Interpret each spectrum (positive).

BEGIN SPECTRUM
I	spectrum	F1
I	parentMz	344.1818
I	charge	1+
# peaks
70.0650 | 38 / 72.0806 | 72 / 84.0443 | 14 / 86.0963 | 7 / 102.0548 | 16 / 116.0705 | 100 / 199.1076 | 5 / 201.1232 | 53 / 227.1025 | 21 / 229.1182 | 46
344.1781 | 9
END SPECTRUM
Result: Likely formula C15H25N3O6 ([M+H]+, ion C15H26N3O6+). Class: Carboxylic acids and derivatives. RT = 47 s.
Annotated peaks: 70.0650 = C4H8N+ | 72.0806 = C4H10N+ | 84.0443 = C4H6NO+ | 86.0963 = C5H12N+ | 102.0548 = C4H8NO2+ | 116.0705 = C5H10NO2+ | 199.1076 = C9H15N2O3+ | 201.1232 = C9H17N2O3+ | 227.1025 = C10H15N2O4+ | 229.1182 = C10H17N2O4+ | 344.1781 = precursor

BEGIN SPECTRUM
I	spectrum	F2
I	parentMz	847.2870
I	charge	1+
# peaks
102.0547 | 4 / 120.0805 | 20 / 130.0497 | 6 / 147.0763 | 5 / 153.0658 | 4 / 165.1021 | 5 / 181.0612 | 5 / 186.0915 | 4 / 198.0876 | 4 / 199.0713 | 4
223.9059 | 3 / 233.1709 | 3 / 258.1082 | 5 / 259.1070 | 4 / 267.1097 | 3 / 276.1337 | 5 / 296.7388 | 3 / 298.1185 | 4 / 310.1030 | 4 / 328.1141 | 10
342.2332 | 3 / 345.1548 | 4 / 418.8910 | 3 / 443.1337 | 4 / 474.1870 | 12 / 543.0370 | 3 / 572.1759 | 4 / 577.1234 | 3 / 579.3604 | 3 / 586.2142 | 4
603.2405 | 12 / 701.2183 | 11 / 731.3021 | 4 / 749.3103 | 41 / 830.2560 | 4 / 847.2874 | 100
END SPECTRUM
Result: Likely formula C32H47N8O17P ([M+H]+, ion C32H48N8O17P+). RT = 57 s.
Possible structures for C32H47N8O17P [M+H]+ (probability): NC(=O)CCC(NC(=O)C(CCC(=O)O)NC(=O)C(CCC(=O)O)NC(=O)C(COP(=O)(O)O)NC(=O)C(CCC(N)=O)NC(=O)C(N)Cc1ccccc1)C(=O)O (in silico) (0.14) | other (0.86)
Annotated peaks: 102.0547 = C4H8NO2+ | 120.0805 = C8H10N+ | 130.0497 = C5H8NO3+ | 147.0763 = C5H11N2O3+ | 153.0658 = C7H9N2O2+ | 181.0612 = C8H9N2O3+ | 186.0915 = C12H12NO+ | 198.0876 = C8H12N3O3+ | 199.0713 = C8H11N2O4+ | 233.1709 = C8H21N6O2+ | 298.1185 = C16H16N3O3+ | 577.1234 = C14H26N8O15P+ | 731.3021 = C30H48N6O13P+ | 749.3103 = C32H45N8O13+ (loss of H3PO4) | 847.2874 = precursor

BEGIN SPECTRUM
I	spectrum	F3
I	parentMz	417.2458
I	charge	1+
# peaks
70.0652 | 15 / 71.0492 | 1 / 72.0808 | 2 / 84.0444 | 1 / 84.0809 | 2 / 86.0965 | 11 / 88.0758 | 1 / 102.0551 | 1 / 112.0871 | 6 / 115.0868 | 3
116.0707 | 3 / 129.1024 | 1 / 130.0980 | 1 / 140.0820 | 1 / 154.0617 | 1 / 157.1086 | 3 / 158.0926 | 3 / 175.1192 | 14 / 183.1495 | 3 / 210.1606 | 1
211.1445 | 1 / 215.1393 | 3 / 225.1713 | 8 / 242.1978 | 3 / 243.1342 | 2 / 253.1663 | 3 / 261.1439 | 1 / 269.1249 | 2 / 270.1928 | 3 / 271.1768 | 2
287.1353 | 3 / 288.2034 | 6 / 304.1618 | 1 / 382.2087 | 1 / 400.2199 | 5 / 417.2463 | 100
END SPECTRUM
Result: Tentatively Arg-Glu-Ile, CCC(C)C(NC(=O)C(CCC(=O)O)NC(=O)C(N)CCCN=C(N)N)C(=O)O or a related isomer (C17H32N6O6, [M+H]+). RT = 52 s.
Annotated peaks: 70.0652 = C4H8N+ | 71.0492 = C4H7O+ | 72.0808 = C4H10N+ | 84.0444 = C4H6NO+ | 84.0809 = C5H10N+ | 86.0965 = C5H12N+ | 88.0758 = C4H10NO+ | 102.0551 = C4H8NO2+ | 112.0871 = C5H10N3+ | 115.0868 = C5H11N2O+ | 116.0707 = C5H10NO2+ | 129.1024 = C6H13N2O+ | 130.0980 = C5H12N3O+ | 140.0820 = C6H10N3O+ | 154.0617 = C6H8N3O2+ | 157.1086 = C6H13N4O+ | 158.0926 = C6H12N3O2+ | 175.1192 = C6H15N4O2+ | 183.1495 = C10H19N2O+ | 210.1606 = C11H20N3O+ | 211.1445 = C11H19N2O2+ | 215.1393 = C10H19N2O3+ | 225.1713 = C11H21N4O+ | 242.1978 = C11H24N5O+ | 243.1342 = C11H19N2O4+ | 253.1663 = C12H21N4O2+ | 261.1439 = C11H21N2O5+ | 269.1249 = C11H17N4O4+ | 270.1928 = C12H24N5O2+ | 271.1768 = C12H23N4O3+ | 287.1353 = C11H19N4O5+ | 288.2034 = C12H26N5O3+ | 304.1618 = C11H22N5O5+ | 382.2087 = C17H28N5O5+ (loss of H2O + NH3) | 400.2199 = C17H30N5O6+ (loss of NH3) | 417.2463 = precursor

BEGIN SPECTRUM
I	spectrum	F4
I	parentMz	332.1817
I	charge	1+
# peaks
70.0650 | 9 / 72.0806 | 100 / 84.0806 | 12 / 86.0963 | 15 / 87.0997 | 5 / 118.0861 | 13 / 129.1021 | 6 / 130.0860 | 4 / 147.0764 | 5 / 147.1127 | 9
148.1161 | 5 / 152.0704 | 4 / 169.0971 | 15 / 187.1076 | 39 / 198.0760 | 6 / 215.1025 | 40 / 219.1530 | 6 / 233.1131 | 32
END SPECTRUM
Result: Tentatively Val-Asp-Val, CC(C)C(N)C(=O)NC(CC(=O)O)C(=O)NC(C(=O)O)C(C)C or a related isomer (C14H25N3O6, [M+H]+). RT = 67 s.
Possible structures for C14H25N3O6 [M+H]+ (probability): Val-Asp-Val, CC(C)C(N)C(=O)NC(CC(=O)O)C(=O)NC(C(=O)O)C(C)C (0.60) | other (0.40)
Annotated peaks: 70.0650 = C4H8N+ | 72.0806 = C4H10N+ | 84.0806 = C5H10N+ | 86.0963 = C5H12N+ | 118.0861 = C5H12NO2+ | 129.1021 = C6H13N2O+ | 130.0860 = C6H12NO2+ | 147.0764 = C5H11N2O3+ | 147.1127 = C6H15N2O2+ | 152.0704 = C8H10NO2+ | 169.0971 = C8H13N2O2+ | 187.1076 = C8H15N2O3+ | 198.0760 = C9H12NO4+ | 215.1025 = C9H15N2O4+ | 233.1131 = C9H17N2O5+ (loss of C5H9NO)

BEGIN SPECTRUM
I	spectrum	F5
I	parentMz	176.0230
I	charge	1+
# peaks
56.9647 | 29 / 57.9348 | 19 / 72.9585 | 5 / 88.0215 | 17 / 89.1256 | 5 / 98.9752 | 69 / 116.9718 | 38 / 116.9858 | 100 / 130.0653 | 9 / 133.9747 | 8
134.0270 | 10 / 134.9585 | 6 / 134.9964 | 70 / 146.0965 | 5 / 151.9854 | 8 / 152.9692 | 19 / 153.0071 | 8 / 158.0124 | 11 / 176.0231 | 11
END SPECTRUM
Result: Reads as inorganic or metal-containing ion. RT = 23 s

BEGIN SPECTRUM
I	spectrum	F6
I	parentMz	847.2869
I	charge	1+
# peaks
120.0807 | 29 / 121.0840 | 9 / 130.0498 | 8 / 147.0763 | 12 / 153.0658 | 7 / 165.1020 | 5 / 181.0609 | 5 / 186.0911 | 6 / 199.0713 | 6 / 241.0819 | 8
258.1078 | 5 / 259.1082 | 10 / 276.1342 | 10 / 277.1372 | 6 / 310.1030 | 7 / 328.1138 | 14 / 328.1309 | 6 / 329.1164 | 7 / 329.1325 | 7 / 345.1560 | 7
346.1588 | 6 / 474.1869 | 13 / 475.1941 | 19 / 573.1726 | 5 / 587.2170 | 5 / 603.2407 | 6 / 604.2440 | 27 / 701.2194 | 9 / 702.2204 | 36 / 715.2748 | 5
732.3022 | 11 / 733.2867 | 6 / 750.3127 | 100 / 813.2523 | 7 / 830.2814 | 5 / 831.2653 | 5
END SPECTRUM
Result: Best ion formula, uncertain: C32H48N8O17P+. A better scan would help confirm this. RT = 51 s

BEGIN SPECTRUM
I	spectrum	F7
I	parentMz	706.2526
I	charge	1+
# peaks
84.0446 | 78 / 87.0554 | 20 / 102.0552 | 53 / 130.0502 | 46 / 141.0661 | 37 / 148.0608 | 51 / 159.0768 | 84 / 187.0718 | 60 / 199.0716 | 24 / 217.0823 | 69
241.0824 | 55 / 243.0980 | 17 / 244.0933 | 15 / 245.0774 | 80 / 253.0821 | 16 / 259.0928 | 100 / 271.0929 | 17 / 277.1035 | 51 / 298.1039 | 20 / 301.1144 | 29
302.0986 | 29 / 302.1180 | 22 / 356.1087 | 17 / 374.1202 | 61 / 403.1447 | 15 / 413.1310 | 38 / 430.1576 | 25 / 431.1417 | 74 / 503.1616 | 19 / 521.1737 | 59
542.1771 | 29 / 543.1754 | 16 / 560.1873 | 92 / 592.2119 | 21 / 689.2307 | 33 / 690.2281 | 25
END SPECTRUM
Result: Likely formula C26H39N7O16 ([M+H]+, ion C26H40N7O16+). A better scan would help confirm this. RT = 30 s.
Annotated peaks: 84.0446 = C4H6NO+ | 87.0554 = C3H7N2O+ | 102.0552 = C4H8NO2+ | 130.0502 = C5H8NO3+ | 141.0661 = C6H9N2O2+ | 159.0768 = C6H11N2O3+ | 301.1144 = C11H17N4O6+ | 356.1087 = C14H18N3O8+ | 413.1310 = C16H21N4O9+ | 543.1754 = C16H29N7O14+• | 560.1873 = C24H28N6O10+•

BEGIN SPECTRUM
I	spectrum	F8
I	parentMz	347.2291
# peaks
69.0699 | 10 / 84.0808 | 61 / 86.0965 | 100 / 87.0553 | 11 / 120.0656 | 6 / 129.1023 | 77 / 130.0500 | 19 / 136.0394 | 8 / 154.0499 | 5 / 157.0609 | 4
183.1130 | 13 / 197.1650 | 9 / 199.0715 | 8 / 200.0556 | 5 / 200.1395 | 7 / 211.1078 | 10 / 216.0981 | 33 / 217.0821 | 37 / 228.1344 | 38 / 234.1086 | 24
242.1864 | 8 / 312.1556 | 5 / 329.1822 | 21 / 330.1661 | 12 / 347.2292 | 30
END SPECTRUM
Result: Tentatively Lys-Ser-Ile, CCC(C)C(NC(=O)C(CO)NC(=O)C(N)CCCCN)C(=O)O or a related isomer (C15H30N4O5, [M+H]+). Class: Polypeptides. RT = 69 s.
Annotated peaks: 69.0699 = C5H9+ | 84.0808 = C5H10N+ | 86.0965 = C5H12N+ | 87.0553 = C3H7N2O+ | 120.0656 = C4H10NO3+ | 129.1023 = C6H13N2O+ | 130.0500 = C5H8NO3+ | 136.0394 = C7H6NO2+ | 154.0499 = C7H8NO3+ | 157.0609 = C6H9N2O3+ | 183.1130 = C9H15N2O2+ | 197.1650 = C11H21N2O+ | 200.1395 = C9H18N3O2+ | 216.0981 = C8H14N3O4+ | 217.0821 = C8H13N2O5+ | 228.1344 = C10H18N3O3+ | 234.1086 = C8H16N3O5+ | 242.1864 = C12H24N3O2+ | 347.2292 = precursor

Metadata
Source: Bifidobacterium longum
Acquired on: Orbitrap Fusion Lumos
Preparation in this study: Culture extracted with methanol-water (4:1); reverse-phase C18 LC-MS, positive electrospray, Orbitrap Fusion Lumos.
Study design: Bifidobacterium longum was grown for 8 hours with or without a bile salt hydrolase inhibitor (GR-7) and with cholic acid and deoxycholic acid. The study examines how inhibiting bile salt hydrolase changes the metabolome, with media and blank controls.
Treatment: GR-7 (bile salt hydrolase inhibitor) with cholic acid and deoxycholic acid
Material: culture
Extract: methanol-water (4:1)
Time: 8 hours
Method: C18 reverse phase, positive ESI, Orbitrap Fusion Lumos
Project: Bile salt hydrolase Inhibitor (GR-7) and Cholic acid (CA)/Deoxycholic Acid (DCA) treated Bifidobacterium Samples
